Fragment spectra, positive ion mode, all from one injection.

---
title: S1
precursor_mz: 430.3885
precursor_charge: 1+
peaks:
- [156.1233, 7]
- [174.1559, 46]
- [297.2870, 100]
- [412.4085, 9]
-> The ion is C25H52NO4+. A better scan would help confirm this. It comes off at 12.5 min.

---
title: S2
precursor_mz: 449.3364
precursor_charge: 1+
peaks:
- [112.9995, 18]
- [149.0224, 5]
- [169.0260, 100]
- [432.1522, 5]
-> Tentative composition C26H45N2O4+. A better scan would help confirm this. It comes off at 12.6 min.

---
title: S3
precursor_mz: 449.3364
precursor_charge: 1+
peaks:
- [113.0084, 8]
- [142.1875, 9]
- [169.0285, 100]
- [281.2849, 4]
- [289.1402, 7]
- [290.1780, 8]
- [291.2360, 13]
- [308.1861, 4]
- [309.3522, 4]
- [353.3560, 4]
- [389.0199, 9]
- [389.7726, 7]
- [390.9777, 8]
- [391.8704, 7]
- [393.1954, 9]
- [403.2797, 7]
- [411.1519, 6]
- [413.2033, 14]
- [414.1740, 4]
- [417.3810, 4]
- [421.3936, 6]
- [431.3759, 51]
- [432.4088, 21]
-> Tentative composition C26H45N2O4+. It comes off at 12.6 min.
Annotated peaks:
308.1861 C17H26NO4+

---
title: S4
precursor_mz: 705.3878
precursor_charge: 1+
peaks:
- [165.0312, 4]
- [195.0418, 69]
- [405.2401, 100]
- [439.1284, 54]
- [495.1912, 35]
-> Candidate ion formulas, none certain: C35H63O10P2+ 0.31; C40H59NaO7P+ 0.12. It comes off at 12.6 min.

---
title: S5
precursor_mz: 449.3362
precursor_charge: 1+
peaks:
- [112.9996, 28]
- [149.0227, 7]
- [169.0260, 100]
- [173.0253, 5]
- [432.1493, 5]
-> Tentative composition C26H45N2O4+. A better scan would help confirm this. It comes off at 12.9 min.

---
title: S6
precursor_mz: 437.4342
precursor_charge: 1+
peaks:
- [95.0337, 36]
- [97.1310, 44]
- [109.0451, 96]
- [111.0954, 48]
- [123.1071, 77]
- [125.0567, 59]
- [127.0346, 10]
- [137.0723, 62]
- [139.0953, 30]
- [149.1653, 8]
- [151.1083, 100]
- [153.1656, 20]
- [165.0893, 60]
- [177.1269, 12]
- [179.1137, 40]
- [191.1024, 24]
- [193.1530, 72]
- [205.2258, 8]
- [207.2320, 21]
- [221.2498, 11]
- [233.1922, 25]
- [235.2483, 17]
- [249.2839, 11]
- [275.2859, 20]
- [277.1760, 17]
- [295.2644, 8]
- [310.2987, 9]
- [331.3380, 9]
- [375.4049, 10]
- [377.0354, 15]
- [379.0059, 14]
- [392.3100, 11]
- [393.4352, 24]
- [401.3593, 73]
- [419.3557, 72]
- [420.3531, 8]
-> The ion is C29H57O2+. A better scan would help confirm this. Much of the strong signal is not assigned to this ion. It comes off at 12.9 min.

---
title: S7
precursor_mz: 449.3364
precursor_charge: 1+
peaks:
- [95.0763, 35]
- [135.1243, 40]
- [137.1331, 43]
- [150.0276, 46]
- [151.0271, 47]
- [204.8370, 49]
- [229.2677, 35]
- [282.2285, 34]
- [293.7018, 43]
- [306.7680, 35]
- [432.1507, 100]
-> Tentative composition C26H45N2O4+. A better scan would help confirm this. It comes off at 13.0 min.

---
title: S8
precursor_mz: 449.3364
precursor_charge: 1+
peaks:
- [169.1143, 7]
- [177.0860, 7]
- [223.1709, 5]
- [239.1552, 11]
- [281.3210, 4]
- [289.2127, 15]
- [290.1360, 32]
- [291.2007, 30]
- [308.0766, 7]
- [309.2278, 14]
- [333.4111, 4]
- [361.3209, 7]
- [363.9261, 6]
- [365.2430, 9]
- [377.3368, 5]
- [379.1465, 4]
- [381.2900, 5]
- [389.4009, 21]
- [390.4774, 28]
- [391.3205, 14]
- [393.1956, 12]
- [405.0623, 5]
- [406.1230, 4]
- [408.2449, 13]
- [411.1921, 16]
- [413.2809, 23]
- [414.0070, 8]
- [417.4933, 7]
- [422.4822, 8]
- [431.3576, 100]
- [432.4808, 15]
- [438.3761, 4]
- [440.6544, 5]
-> Tentative composition C26H45N2O4+. A better scan would help confirm this. Much of the strong signal is not assigned to this ion. It comes off at 13.0 min.

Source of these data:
Organism: Homo sapiens
Mass spectrometer: LTQ Velos ETD
Clinical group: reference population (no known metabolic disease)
Method: lipidomics LC-MS/MS positive mode
Material: cerebrospinal fluid
Study: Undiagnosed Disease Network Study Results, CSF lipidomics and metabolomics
